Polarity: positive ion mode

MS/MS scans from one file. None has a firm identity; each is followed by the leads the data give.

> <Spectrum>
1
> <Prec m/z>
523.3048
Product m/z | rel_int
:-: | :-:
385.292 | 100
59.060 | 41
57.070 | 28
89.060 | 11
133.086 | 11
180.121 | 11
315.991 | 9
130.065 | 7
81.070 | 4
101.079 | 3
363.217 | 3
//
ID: Fragments with one fitting formula: 130.065 C9H8N+, 89.060 C4H9O2+, 59.060 C2H7N2+, 57.070 C4H9+.

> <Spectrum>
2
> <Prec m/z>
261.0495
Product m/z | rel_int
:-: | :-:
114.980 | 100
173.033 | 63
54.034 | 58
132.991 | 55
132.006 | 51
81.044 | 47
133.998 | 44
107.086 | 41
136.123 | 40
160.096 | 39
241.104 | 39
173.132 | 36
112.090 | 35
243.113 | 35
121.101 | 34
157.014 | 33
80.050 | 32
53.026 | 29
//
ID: Mass differences fit C5H7NO3 to 132.006. Fragments with one fitting formula: 81.044 C4H5N2+, 80.050 C5H6N+, 54.034 C3H4N+.

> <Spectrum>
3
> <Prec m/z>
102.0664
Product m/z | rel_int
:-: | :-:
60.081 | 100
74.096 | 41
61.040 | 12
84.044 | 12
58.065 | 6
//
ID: Tentative composition C3H8N3O+. The call may need more than this one scan.

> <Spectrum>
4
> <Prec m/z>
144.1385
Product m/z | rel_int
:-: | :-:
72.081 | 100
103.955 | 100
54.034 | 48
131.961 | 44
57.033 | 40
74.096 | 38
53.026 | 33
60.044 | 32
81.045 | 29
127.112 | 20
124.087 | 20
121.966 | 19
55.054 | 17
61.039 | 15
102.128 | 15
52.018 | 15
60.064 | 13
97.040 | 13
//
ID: Ion C8H18NO+, likely [M+H]+ of C8H17NO; structure open.

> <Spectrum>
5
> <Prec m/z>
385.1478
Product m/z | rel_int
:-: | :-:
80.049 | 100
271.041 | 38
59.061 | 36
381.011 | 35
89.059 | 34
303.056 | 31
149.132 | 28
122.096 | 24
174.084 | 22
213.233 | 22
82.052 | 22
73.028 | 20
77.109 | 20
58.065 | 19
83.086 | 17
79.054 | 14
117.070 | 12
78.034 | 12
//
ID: Fragments with one fitting formula: 149.132 C11H17+, 122.096 C8H12N+, 117.070 C9H9+, 89.059 C4H9O2+, 83.086 C6H11+, 80.049 C5H6N+, 79.054 C6H7+, 78.034 C5H4N+, 73.028 C3H5O2+, 59.061 C2H7N2+, 58.065 C3H8N+. Possible markers: 89.059 (polyethylene glycol unit).

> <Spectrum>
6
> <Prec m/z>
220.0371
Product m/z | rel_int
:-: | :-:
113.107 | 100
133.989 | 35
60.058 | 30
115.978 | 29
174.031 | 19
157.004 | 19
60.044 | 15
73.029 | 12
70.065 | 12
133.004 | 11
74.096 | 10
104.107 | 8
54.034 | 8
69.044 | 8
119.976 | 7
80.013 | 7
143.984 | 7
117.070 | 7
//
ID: Mass differences fit CH2O2 to 174.031. Fragments with one fitting formula: 80.013 C4H2NO+, 73.029 C3H5O2+, 70.065 C4H8N+, 69.044 C3H5N2+, 60.044 C2H6NO+, 54.034 C3H4N+.

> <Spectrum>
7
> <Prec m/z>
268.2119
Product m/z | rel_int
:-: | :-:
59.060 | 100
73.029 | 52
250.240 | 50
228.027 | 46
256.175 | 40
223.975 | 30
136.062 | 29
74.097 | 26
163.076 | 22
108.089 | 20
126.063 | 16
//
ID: Fragments with one fitting formula: 74.097 C4H12N+, 59.060 C2H7N2+.

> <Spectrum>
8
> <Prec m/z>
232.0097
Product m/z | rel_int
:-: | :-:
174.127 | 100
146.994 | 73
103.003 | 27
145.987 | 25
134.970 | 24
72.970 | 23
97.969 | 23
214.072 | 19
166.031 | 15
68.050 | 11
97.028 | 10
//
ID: Fragments with one fitting formula: 103.003 C3H3O4+, 97.028 C5H5O2+.

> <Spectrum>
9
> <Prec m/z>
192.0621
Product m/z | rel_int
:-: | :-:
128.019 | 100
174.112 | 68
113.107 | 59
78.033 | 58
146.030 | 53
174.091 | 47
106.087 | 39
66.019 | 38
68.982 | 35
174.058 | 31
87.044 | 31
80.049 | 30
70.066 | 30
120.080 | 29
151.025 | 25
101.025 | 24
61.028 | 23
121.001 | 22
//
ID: Fragments with one fitting formula: 120.080 C8H10N+, 87.044 C4H7O2+, 80.049 C5H6N+, 78.033 C5H4N+, 61.028 C2H5O2+. Possible markers: 120.080 (phenylalanine immonium).

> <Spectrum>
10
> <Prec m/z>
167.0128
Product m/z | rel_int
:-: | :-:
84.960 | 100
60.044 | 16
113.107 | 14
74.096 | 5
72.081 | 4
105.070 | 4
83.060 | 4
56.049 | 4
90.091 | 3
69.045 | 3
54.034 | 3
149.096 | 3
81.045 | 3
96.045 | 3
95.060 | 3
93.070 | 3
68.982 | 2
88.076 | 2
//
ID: Fragments with one fitting formula: 60.044 C2H6NO+.

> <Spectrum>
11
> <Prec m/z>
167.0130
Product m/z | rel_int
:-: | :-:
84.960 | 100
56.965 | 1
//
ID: Likely inorganic or metal-containing ion. (p = 0.80)

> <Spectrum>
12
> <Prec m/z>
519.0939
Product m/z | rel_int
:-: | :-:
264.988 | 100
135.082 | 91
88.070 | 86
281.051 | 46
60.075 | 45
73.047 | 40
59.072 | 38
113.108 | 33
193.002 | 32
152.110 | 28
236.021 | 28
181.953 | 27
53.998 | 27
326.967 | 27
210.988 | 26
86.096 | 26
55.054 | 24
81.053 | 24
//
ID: Fragments with one fitting formula: 113.108 C6H13N2+, 86.096 C5H12N+, 55.054 C4H7+. Possible markers: 86.096 (leucine or isoleucine immonium).

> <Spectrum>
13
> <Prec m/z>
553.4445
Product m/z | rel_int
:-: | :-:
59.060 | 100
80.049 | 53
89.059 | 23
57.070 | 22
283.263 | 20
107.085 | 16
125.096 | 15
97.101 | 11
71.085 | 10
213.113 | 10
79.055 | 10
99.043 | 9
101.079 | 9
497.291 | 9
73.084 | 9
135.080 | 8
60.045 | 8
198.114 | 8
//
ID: Fragments with one fitting formula: 125.096 C8H13O+, 107.085 C8H11+, 97.101 C7H13+, 89.059 C4H9O2+, 80.049 C5H6N+, 79.055 C6H7+, 71.085 C5H11+, 60.045 C2H6NO+, 59.060 C2H7N2+, 57.070 C4H9+. Possible markers: 89.059 (polyethylene glycol unit).

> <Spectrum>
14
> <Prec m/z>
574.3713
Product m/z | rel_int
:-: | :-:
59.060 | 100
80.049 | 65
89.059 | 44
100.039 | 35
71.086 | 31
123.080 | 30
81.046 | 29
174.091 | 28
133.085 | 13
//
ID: Fragments with one fitting formula: 100.039 C4H6NO2+, 89.059 C4H9O2+, 80.049 C5H6N+, 71.086 C5H11+, 59.060 C2H7N2+. Possible markers: 89.059 (polyethylene glycol unit). Candidate ion formulas, none certain: C28H52N3O9+, score 0.32.

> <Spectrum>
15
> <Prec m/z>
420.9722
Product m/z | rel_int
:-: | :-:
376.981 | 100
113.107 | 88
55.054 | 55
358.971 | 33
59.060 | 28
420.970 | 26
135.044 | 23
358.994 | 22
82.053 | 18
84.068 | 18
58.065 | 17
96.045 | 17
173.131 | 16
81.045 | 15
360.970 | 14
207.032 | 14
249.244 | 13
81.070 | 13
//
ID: Mass differences fit CO2 to 376.981. Fragments with one fitting formula: 113.107 C6H13N2+, 96.045 C5H6NO+, 81.070 C6H9+, 81.045 C4H5N2+, 59.060 C2H7N2+, 58.065 C3H8N+, 55.054 C4H7+.

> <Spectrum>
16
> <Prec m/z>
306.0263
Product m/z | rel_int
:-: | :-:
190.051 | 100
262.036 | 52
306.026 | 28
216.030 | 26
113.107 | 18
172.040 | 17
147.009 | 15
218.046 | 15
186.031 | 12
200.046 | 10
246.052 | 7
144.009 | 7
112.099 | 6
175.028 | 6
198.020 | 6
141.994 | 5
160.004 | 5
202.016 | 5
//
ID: Mass differences fit CO2 to 262.036.

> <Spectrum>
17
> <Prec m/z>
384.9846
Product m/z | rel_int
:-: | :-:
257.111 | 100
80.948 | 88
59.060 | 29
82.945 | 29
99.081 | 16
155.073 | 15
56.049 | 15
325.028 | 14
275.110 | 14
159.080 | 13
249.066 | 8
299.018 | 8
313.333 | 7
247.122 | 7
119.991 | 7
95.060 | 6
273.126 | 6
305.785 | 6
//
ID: Fragments with one fitting formula: 99.081 C6H11O+, 95.060 C5H7N2+, 59.060 C2H7N2+, 56.049 C3H6N+.

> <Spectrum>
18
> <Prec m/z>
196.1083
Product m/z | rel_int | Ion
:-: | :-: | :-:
138.055 | 100 | C7H8NO2+ (loss of C2H6N2)
97.065 | 32 | C6H9O+ (loss of C3H5N3O)
114.092 | 14 | C6H12NO+ (loss of C3H2N2O)
151.123 | 13 | 
136.112 | 12 | 
93.100 | 11 | 
168.150 | 11 | 
150.128 | 10 | 
127.142 | 8 | 
72.083 | 8 | 
168.102 | 4 | 
92.050 | 4 | C6H6N+
133.065 | 3 | 
//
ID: Tentative composition C9H14N3O2+. (p = 0.61)

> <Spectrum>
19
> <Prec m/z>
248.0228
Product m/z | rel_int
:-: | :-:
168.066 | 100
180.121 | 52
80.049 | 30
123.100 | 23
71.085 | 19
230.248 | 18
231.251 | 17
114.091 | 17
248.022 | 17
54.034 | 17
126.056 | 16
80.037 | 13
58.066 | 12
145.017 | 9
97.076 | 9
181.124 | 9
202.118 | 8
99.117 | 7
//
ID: Ion C8H10NO6S+, likely [M+H]+ of C8H9NO6S; structure open.

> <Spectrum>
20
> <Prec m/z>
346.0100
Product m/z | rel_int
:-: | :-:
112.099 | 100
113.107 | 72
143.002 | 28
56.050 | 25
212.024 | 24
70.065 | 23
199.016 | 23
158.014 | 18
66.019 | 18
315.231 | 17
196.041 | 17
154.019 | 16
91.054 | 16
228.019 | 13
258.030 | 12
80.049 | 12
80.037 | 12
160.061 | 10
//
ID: Fragments with one fitting formula: 113.107 C6H13N2+, 91.054 C7H7+, 80.049 C5H6N+, 70.065 C4H8N+, 56.050 C3H6N+. Possible markers: 91.054 (benzyl or tropylium), 70.065 (proline immonium).

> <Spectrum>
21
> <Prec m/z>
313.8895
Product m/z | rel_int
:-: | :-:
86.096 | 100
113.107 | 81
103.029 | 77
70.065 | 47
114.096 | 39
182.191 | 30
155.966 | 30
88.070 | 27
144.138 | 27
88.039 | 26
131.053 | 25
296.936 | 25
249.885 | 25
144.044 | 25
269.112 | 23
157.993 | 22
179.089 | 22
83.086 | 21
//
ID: Fragments with one fitting formula: 113.107 C6H13N2+, 88.039 C3H6NO2+, 86.096 C5H12N+, 83.086 C6H11+, 70.065 C4H8N+. Possible markers: 86.096 (leucine or isoleucine immonium), 70.065 (proline immonium).

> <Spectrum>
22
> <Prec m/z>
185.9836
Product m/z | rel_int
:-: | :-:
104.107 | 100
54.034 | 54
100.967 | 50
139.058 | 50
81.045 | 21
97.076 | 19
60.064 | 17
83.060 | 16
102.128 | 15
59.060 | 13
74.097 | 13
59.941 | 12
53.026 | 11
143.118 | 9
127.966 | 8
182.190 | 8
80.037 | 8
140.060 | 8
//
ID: Unassigned.

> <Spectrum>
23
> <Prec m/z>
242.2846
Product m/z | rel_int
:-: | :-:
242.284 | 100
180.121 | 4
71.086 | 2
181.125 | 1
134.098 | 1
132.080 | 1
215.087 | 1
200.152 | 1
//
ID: The ion is C16H36N+.

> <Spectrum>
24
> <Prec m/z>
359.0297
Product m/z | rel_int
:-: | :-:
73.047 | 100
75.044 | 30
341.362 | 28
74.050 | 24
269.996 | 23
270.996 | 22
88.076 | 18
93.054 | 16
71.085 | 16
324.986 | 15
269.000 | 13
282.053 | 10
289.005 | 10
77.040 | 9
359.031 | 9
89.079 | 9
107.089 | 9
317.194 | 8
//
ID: Fragments with one fitting formula: 93.054 C3H9O3+, 88.076 C4H10NO+, 75.044 C3H7O2+, 71.085 C5H11+.

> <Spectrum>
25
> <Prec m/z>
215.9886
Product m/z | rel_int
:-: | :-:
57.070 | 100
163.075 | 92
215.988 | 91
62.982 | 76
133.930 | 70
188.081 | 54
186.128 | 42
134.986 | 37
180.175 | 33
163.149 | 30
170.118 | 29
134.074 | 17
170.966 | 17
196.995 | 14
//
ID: Mass differences fit CH3NO to 170.966.
